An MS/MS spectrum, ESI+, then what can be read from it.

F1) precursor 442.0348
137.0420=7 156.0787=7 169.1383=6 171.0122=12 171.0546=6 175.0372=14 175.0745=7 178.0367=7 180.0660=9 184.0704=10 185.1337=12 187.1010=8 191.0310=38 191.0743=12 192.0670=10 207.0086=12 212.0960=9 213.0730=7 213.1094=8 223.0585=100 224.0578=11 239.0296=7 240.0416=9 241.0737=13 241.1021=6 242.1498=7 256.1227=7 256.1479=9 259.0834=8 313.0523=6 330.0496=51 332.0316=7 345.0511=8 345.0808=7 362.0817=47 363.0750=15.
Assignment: Precursor loses SO3 to 362.0817. Ranked ion formulas (unconfirmed): C18H17ClNO8S+ (score 0.28, explains 96%). Retention time: 2.8 min.

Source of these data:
Source given for the study: animalia
Mass spectrometer: maXis
Preparation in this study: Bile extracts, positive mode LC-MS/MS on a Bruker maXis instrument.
Method: positive mode LC-MS/MS, maXis
Material: bile
Dataset: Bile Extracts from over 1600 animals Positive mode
